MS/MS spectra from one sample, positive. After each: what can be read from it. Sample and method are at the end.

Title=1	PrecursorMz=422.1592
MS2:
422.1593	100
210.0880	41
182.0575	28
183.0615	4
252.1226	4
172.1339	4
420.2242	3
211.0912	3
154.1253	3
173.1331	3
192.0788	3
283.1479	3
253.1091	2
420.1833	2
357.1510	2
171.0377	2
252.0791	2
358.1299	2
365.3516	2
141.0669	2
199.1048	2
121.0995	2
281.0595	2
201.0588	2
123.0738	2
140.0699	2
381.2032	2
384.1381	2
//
Ion formula probably C19H25ClN5O4+. Retention time: 2.2 min.
Structure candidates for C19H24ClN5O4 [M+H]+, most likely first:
- O=c1n(CCCN2CCN(c3ccc(O)c(Cl)c3)CC2)nc2n1C=CC(O)C2O, p=0.38
- other, p=0.62
Peak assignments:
- 422.1593 = C19H25ClN5O4+ precursor
- 252.0791 = C13H15ClNO2+ loss of C6H10N4O2
- 192.0788 = C8H15ClNO2+
- 182.0575 = C6H13ClNO3+
- 173.1331 = C13H17+
- 172.1339 = C9H18NO2+

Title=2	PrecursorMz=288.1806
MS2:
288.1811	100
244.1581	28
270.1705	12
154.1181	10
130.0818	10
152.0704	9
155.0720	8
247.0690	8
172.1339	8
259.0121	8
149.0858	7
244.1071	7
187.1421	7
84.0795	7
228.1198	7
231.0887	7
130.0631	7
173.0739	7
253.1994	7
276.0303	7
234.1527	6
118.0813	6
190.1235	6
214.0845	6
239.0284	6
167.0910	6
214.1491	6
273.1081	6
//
Ion formula probably C14H26NO5+. This scan alone may not settle the call. Retention time: 2.2 min.

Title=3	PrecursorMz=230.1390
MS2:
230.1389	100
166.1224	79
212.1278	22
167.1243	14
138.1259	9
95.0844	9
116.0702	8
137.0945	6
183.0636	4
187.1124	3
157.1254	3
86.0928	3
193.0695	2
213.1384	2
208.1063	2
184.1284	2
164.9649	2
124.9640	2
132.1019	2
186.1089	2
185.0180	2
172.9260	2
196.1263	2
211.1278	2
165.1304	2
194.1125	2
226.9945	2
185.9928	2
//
Ion C11H20NO4+, likely [M+H]+ of C11H19NO4; structure open. This scan alone may not settle the call. Retention time: 2.2 min.
Peak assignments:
- 230.1389 = C11H20NO4+ precursor
- 212.1278 = C11H18NO3+ loss of H2O
- 166.1224 = C10H16NO+ loss of CH2O2 + H2O
- 116.0702 = C5H10NO2+ loss of C6H10O2
- 95.0844 = C7H11+ loss of C4H9NO4

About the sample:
Organism: Homo sapiens
Instrument: maXis
Study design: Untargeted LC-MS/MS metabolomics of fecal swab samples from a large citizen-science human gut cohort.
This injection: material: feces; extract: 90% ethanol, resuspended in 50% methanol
Project: AmericanGut3K dataset
